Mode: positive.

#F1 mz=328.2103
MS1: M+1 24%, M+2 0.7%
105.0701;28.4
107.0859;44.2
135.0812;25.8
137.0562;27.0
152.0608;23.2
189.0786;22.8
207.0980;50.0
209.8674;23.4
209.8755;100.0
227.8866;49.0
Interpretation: Fragments with one fitting formula: 107.0859 C8H11+, 105.0701 C8H9+. RT 4.2 min. Collision energy 15.

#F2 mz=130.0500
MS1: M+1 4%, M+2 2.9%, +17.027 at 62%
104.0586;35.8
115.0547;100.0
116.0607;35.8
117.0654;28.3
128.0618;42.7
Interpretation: Ion formula probably C5H8NO3+. Some main peaks are unassigned, so the spectrum may be mixed. RT 4.3 min. Collision energy 15.

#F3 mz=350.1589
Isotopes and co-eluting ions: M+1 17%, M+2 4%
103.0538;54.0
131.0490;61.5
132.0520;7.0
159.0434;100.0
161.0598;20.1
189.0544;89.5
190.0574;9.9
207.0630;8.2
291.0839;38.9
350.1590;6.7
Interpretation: Neutral losses: C3H9N to 291.0839. RT 4.3 min. Collision energy 15.

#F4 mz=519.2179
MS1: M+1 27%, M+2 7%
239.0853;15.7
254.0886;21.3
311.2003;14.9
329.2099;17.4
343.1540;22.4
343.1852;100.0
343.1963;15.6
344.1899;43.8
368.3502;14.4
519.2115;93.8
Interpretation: Neutral losses: C6H8O6 to 343.1852. Ranked ion formulas (unconfirmed): C22H35N2O12+, score 0.16. RT 4.3 min. Collision energy 15.

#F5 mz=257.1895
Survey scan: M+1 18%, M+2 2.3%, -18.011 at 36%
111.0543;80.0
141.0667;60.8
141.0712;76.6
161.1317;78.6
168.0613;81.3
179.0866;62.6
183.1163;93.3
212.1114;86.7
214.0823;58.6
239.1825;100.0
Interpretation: Ion formula probably C18H25O+. Some main peaks are unassigned, so the spectrum may be mixed. RT 4.3 min. Collision energy 15.

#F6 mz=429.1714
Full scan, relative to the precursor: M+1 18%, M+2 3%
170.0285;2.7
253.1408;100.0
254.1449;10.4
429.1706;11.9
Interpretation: Composition C18H30NaO10+; not identified further. A better scan would help confirm this. (p = 0.96). RT 4.4 min. Collision energy 15.
Peak formulas, by exact mass: 253.1408 C12H22NaO4+; 429.1706 C18H30NaO10+ precursor

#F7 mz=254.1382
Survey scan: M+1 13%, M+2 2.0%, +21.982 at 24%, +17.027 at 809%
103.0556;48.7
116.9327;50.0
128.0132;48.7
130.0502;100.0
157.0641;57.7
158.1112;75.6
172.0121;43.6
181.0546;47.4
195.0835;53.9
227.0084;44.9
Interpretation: Ion formula probably C13H20NO4+. Some main peaks are unassigned, so the spectrum may be mixed. RT 4.4 min. Collision energy 15.

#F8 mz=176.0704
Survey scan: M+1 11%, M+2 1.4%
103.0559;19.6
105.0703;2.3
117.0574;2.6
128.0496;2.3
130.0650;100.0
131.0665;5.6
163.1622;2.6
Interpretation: C10H10NO2+; most likely C10H9NO2 as [M+H]+. No structure assigned. A better scan would help confirm this. (p = 0.79). RT 4.4 min. Collision energy 15.
Peak formulas, by exact mass: 130.0650 C9H8N+
Possible structures for C10H9NO2 [M+H]+ (probability): Indole-3-acetic acid, O=C(O)Cc1c[nH]c2ccccc12 0.13; something else 0.87

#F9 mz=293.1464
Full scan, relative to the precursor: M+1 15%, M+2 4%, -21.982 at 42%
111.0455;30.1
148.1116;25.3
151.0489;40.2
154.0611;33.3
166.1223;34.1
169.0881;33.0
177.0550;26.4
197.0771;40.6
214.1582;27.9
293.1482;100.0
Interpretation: C13H22N2NaO4+; most likely C13H22N2O4 as [M+Na]+. No structure assigned. A better scan would help confirm this. (p = 0.90). RT 4.4 min. Collision energy 15.
Peak formulas, by exact mass: 111.0455 C6H7O2+; 148.1116 C10H14N+; 151.0489 C5H8N2NaO2+; 166.1223 C10H16NO+; 177.0550 C10H9O3+; 197.0771 C8H14NaO4+; 293.1482 C13H22N2NaO4+ precursor

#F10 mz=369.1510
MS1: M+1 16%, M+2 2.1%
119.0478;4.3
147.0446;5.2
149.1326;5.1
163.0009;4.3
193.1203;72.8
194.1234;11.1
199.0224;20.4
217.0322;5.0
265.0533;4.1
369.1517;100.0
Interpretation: Ion formula probably C16H26NaO8+. (p = 0.60). RT 4.5 min. Collision energy 15.
Peak formulas, by exact mass: 119.0478 C6H8NaO+; 147.0446 C9H7O2+; 149.1326 C11H17+; 163.0009 C6H4NaO4+; 193.1203 C10H18NaO2+; 217.0322 C6H10NaO7+; 369.1517 C16H26NaO8+ precursor

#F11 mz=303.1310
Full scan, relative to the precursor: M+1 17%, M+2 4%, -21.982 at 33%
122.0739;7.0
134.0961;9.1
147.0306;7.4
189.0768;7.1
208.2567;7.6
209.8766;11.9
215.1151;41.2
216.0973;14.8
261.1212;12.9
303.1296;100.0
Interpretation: Ion formula probably C14H20N2NaO4+. This ion alone may not settle the call. (p = 0.80). RT 4.6 min. Collision energy 15.
Peak formulas, by exact mass: 134.0961 C9H12N+; 215.1151 C11H16N2NaO+; 261.1212 C12H18N2NaO3+; 303.1296 C14H20N2NaO4+ precursor

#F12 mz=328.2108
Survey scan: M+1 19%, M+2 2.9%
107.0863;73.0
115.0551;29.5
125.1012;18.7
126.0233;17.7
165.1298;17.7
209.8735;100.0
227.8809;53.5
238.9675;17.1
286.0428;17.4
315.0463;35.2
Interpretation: Ion formula probably C17H30NO5+. This spectrum alone may not be enough to confirm it. Some main peaks are unassigned, so the spectrum may be mixed. RT 4.6 min. Collision energy 15.

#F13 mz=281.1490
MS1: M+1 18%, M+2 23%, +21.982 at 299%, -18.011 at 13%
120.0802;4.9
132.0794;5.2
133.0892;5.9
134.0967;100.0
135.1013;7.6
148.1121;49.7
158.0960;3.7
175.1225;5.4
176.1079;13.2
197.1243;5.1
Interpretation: C14H21N2O4+; most likely C14H20N2O4 as [M+H]+. No structure assigned. (p = 0.81). RT 4.6 min. Collision energy 15.
Peak formulas, by exact mass: 120.0802 C8H10N+; 134.0967 C9H12N+; 148.1121 C10H14N+; 175.1225 C11H15N2+; 176.1079 C11H14NO+
Possible structures for C14H20N2O4 [M+H]+ (probability): CC(=O)NC(CCCCn1c(C)ccc1C=O)C(=O)O (in silico) 0.17; something else 0.83

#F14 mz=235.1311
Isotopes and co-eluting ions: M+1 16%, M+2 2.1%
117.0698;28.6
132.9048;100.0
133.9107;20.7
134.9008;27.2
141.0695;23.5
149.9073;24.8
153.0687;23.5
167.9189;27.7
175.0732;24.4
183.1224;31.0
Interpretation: Fragments with one fitting formula: 117.0698 C9H9+. RT 4.7 min. Collision energy 15.

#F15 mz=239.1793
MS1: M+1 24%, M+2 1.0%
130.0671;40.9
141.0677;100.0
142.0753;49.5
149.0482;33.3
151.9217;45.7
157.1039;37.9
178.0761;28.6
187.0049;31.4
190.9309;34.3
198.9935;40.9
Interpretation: Ion formula probably C18H23+. A better scan would help confirm this. Some main peaks are unassigned, so the spectrum may be mixed. RT 4.7 min. Collision energy 15.

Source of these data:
MS platform: Waters SYNAPT G2-S
